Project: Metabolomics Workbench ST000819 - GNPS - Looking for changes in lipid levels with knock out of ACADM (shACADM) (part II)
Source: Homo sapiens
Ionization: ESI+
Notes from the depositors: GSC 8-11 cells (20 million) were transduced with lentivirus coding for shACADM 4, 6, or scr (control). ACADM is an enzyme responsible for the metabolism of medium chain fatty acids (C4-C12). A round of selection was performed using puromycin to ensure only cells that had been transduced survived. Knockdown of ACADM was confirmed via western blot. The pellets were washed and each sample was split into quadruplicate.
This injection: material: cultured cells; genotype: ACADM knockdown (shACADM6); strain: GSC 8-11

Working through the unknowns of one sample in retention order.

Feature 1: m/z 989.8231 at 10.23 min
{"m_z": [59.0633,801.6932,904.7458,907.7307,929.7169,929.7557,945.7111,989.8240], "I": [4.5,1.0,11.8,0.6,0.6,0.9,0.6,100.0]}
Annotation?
Tentative composition C63H109N2O6+. This ion alone may not settle the call. Confidence 0.66.
Peak formulas, by exact mass: 801.6932 C51H93O6+ (C12H16N2 lost) | 904.7458 C59H100O6+• | 929.7557 C61H101O6+ (C2H8N2 lost) | 989.8240 precursor

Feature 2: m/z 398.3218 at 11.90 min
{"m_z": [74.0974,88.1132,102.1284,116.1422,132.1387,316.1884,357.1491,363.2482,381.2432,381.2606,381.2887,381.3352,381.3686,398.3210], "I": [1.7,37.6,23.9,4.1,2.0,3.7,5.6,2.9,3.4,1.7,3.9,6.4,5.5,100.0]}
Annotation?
Low-mass fragments fit 132.1387 C7H18NO+, 116.1422 C7H18N+, 102.1284 C6H16N+.

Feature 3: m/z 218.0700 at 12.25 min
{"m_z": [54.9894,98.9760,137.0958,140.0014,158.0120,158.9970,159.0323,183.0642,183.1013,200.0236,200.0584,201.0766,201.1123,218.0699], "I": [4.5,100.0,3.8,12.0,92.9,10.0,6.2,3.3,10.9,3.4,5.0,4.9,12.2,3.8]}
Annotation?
Probably not a sample metabolite as such: calcium adduct ion, CaC7H16NO4+. Confidence 0.62.

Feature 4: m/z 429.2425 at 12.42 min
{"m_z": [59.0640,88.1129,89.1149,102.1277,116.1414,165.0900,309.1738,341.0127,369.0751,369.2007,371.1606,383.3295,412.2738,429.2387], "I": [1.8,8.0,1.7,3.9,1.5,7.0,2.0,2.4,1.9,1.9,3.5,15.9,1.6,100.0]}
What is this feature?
Low-mass fragments fit 102.1277 C6H16N+, 88.1129 C5H14N+.

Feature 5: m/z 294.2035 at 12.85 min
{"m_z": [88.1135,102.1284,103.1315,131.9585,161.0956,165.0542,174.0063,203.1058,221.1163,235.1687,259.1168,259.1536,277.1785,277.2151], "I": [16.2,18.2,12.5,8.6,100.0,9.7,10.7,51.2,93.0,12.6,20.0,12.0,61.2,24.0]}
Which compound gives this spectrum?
Precursor loses NH3 to 277.1785. Low-mass fragments fit 102.1284 C6H16N+.

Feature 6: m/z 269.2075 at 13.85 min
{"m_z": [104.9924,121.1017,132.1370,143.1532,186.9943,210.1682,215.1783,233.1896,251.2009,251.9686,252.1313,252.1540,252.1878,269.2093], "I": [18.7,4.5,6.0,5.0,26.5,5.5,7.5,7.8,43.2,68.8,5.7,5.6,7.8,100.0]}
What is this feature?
Low-mass fragments fit 132.1370 C7H18NO+.

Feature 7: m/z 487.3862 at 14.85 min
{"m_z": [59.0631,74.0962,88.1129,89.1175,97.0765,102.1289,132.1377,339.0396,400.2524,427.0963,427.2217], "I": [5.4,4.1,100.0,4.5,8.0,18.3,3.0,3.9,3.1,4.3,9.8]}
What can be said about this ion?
Formula candidates: C30H51N2O3+ (score 0.14, explains 48%). Low-mass fragments fit 97.0765 C5H9N2+, 88.1129 C5H14N+.

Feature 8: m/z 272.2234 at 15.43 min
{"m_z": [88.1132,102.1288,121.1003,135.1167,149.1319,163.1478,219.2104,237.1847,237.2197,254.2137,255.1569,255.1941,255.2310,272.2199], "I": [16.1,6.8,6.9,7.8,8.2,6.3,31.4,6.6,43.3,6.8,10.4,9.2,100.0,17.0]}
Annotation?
Unassigned.

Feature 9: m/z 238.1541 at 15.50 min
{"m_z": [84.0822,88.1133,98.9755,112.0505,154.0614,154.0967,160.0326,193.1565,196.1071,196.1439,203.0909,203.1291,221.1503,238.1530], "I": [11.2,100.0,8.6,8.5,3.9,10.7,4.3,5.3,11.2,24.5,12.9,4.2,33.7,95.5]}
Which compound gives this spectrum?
Precursor loses C2H2O to 196.1439, C3H6 to 196.1071. Low-mass fragments fit 154.0967 C7H12N3O+.

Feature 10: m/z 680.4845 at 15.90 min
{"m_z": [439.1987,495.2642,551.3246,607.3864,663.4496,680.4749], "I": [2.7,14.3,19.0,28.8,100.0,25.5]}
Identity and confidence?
Likely Tris(2,4-di-tert-butylphenyl)phosphate, CC(C)(C)c1ccc(OP(=O)(Oc2ccc(C(C)(C)C)cc2C(C)(C)C)Oc2ccc(C(C)(C)C)cc2C(C)(C)C)c(C(C)(C)C)c1 (C42H63O4P, [M+NH4]+). Confidence 0.73.
Possible structures for C42H63O4P [M+NH4]+ (probability): Tris(2,4-di-tert-butylphenyl)phosphate, CC(C)(C)c1ccc(OP(=O)(Oc2ccc(C(C)(C)C)cc2C(C)(C)C)Oc2ccc(C(C)(C)C)cc2C(C)(C)C)c(C(C)(C)C)c1 73% | something else 27%
Peak formulas, by exact mass: 495.2642 C30H40O4P+ (C12H27N lost) | 551.3246 C34H48O4P+ (C8H19N lost) | 607.3864 C38H56O4P+ (C4H11N lost) | 663.4496 C42H64O4P+ (NH3 lost) | 680.4749 precursor

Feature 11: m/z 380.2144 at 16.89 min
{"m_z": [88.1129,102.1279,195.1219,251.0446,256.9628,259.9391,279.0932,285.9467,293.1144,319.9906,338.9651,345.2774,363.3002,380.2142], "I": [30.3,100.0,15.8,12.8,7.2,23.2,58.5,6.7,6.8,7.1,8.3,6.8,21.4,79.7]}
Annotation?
Formula candidates: C23H30N3S+ (score 0.32, explains 38%). Low-mass fragments fit 102.1279 C6H16N+, 88.1129 C5H14N+.

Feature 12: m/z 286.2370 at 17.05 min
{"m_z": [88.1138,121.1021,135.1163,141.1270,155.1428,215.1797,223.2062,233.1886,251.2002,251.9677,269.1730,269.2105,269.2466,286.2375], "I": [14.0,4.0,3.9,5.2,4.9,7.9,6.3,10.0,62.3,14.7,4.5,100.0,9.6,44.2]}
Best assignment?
Tentative composition C16H32NO3+. Confidence 0.80.
Peak formulas, by exact mass: 141.1270 C9H17O+ (C7H15NO2 lost) | 155.1428 C10H19O+ (C6H13NO2 lost) | 215.1797 C16H23+ (H9NO3 lost) | 223.2062 C15H27O+ (CH5NO2 lost) | 233.1886 C16H25O+ (2 H2O + NH3 lost) | 251.2002 C16H27O2+ (H2O + NH3 lost) | 269.2105 C16H29O3+ (NH3 lost) | 286.2375 precursor

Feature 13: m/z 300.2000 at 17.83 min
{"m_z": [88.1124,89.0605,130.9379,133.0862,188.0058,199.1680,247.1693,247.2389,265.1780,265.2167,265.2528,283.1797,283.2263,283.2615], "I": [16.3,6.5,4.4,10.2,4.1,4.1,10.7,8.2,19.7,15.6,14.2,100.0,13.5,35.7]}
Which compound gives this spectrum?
Low-mass fragments fit 89.0605 C4H9O2+, 88.1124 C5H14N+.

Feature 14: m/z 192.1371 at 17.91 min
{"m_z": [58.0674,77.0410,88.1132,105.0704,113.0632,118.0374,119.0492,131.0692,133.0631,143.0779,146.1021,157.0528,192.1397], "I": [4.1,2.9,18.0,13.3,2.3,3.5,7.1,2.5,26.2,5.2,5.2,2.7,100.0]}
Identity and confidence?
Precursor loses C3H9N to 133.0631. Low-mass fragments fit 105.0704 C8H9+.

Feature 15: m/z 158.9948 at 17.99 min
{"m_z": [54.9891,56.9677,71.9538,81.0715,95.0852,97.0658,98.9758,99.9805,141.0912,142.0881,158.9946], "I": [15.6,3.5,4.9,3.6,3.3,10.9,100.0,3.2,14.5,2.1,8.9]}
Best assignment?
Likely inorganic or metal-containing ion. Confidence 0.80.

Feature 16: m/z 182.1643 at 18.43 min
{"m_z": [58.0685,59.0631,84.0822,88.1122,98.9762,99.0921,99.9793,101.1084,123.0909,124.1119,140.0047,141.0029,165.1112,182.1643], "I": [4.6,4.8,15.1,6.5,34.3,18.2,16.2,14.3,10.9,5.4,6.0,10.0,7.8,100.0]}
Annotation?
Tentative composition C10H20N3+. This spectrum alone may not be enough to confirm it.
